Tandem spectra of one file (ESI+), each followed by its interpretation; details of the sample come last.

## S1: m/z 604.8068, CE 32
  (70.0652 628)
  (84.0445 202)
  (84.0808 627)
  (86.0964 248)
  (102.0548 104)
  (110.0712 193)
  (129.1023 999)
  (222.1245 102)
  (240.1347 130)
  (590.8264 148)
Small ions: 129.1023 C6H13N2O+, 84.0808 C5H10N+, 70.0652 C4H8N+. Often a marker: 84.0808 (lysine or pipecolate immonium), 70.0652 (proline immonium); isomers are possible. No confident formula. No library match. The spectrum may be mixed. tR 370 s.

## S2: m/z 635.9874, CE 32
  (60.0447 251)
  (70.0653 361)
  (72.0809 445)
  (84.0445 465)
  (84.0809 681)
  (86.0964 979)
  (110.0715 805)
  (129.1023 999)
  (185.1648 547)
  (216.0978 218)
Small ions: 129.1023 C6H13N2O+, 110.0715 C5H8N3+, 86.0964 C5H12N+. Often a marker: 110.0715 (histidine immonium), 86.0964 (leucine or isoleucine immonium); isomers are possible. No confident formula. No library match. The spectrum may be mixed. tR 370 s.

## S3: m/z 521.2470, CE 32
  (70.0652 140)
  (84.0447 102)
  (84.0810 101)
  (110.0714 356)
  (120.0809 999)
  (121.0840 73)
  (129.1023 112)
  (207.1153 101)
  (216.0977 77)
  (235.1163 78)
Small ions: 120.0809 C8H10N+, 110.0714 C5H8N3+, 70.0652 C4H8N+. Often a marker: 120.0809 (phenylalanine immonium), 110.0714 (histidine immonium); isomers are possible. No confident formula. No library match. The spectrum may be mixed. tR 370 s.

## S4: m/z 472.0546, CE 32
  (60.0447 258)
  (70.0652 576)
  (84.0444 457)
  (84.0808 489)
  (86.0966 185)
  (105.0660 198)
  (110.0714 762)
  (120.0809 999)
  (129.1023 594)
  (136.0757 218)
Small ions: 129.1023 C6H13N2O+, 120.0809 C8H10N+, 110.0714 C5H8N3+. Often a marker: 120.0809 (phenylalanine immonium), 110.0714 (histidine immonium); isomers are possible. No confident formula. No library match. The spectrum may be mixed. tR 371 s.

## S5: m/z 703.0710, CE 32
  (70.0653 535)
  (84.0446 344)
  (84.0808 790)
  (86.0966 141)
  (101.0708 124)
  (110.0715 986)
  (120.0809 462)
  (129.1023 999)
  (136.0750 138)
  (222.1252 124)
Small ions: 129.1023 C6H13N2O+, 110.0715 C5H8N3+, 84.0808 C5H10N+. Often a marker: 110.0715 (histidine immonium), 84.0808 (lysine or pipecolate immonium); isomers are possible. No confident formula. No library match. tR 372 s.

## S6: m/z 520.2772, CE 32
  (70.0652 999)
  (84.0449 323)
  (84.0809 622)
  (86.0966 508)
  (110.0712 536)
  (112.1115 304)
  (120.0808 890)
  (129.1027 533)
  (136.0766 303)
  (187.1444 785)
Small ions: 120.0808 C8H10N+, 84.0809 C5H10N+, 70.0652 C4H8N+. Often a marker: 120.0808 (phenylalanine immonium), 84.0809 (lysine or pipecolate immonium), 70.0652 (proline immonium); isomers are possible. No confident formula. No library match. The spectrum may be mixed. tR 370 s.

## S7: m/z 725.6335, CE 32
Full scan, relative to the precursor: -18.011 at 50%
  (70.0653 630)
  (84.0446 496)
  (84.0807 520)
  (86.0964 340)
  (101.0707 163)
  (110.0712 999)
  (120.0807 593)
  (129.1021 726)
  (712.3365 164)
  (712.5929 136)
Small ions: 129.1021 C6H13N2O+, 110.0712 C5H8N3+, 70.0653 C4H8N+. Often a marker: 110.0712 (histidine immonium), 70.0653 (proline immonium); isomers are possible. No confident formula. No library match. tR 369 s.

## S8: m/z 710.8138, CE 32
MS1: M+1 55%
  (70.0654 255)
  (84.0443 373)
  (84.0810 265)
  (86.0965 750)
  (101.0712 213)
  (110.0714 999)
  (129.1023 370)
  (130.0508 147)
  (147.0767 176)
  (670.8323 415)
Small ions: 110.0714 C5H8N3+, 86.0965 C5H12N+, 84.0443 C4H6NO+. Often a marker: 110.0714 (histidine immonium), 86.0965 (leucine or isoleucine immonium), 84.0443 (glutamate or glutamine fragment); isomers are possible. No confident formula. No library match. tR 368 s.

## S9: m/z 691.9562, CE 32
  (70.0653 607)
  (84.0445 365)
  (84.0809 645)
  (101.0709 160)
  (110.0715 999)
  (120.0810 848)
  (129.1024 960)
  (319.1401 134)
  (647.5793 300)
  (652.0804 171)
Small ions: 129.1024 C6H13N2O+, 120.0810 C8H10N+, 110.0715 C5H8N3+. Often a marker: 120.0810 (phenylalanine immonium), 110.0715 (histidine immonium); isomers are possible. No confident formula. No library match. The spectrum may be mixed. tR 369 s.

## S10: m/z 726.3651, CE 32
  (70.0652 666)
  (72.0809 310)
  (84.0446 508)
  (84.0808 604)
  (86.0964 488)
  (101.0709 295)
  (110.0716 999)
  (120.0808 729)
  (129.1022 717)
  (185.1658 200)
Small ions: 129.1022 C6H13N2O+, 120.0808 C8H10N+, 110.0716 C5H8N3+. Often a marker: 120.0808 (phenylalanine immonium), 110.0716 (histidine immonium); isomers are possible. No confident formula. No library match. The spectrum may be mixed. tR 370 s.

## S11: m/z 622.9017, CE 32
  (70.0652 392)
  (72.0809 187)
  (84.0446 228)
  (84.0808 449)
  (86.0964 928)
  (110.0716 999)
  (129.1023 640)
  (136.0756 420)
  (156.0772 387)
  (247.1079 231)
Small ions: 129.1023 C6H13N2O+, 110.0716 C5H8N3+, 86.0964 C5H12N+. Often a marker: 110.0716 (histidine immonium), 86.0964 (leucine or isoleucine immonium); isomers are possible. No confident formula. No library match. The spectrum may be mixed. tR 369 s.

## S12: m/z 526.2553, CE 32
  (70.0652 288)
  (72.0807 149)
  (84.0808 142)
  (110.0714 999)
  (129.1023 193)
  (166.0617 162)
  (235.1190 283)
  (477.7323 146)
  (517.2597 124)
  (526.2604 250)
Small ions: 129.1023 C6H13N2O+, 110.0714 C5H8N3+, 70.0652 C4H8N+. Often a marker: 110.0714 (histidine immonium), 70.0652 (proline immonium); isomers are possible. No confident formula. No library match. The spectrum may be mixed. tR 372 s.

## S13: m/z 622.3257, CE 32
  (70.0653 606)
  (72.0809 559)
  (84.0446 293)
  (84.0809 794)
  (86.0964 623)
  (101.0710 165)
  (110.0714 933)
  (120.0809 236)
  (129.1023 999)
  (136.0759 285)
Small ions: 129.1023 C6H13N2O+, 110.0714 C5H8N3+, 84.0809 C5H10N+. Often a marker: 110.0714 (histidine immonium), 84.0809 (lysine or pipecolate immonium); isomers are possible. No confident formula. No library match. The spectrum may be mixed. tR 370 s.

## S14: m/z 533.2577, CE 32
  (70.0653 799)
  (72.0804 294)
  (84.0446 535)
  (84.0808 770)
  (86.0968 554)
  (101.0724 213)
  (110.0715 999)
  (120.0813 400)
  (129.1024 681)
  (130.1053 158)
Small ions: 110.0715 C5H8N3+, 84.0808 C5H10N+, 70.0653 C4H8N+. Often a marker: 110.0715 (histidine immonium), 84.0808 (lysine or pipecolate immonium), 70.0653 (proline immonium); isomers are possible. No confident formula. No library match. The spectrum may be mixed. tR 370 s.

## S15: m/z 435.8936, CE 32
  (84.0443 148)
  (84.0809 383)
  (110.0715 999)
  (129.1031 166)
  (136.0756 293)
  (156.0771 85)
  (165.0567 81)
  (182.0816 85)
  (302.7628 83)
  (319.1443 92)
Small ions: 136.0756 C8H10NO+, 110.0715 C5H8N3+, 84.0809 C5H10N+. Often a marker: 136.0756 (tyrosine immonium), 110.0715 (histidine immonium), 84.0809 (lysine or pipecolate immonium); isomers are possible. No confident formula. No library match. The spectrum may be mixed. tR 367 s.

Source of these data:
Mass spectrometer: Thermo Q Exactive HF-X Orbitrap
Preparation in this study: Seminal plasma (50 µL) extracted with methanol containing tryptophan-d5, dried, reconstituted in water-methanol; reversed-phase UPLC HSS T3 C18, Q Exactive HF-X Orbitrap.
Run type: pooled QC
Sample: chromatography: Reversed phase; Acquity UPLC HSS T3 C18 (100 x 2.1mm, 1.8um); material: Seminal plasma
Dataset: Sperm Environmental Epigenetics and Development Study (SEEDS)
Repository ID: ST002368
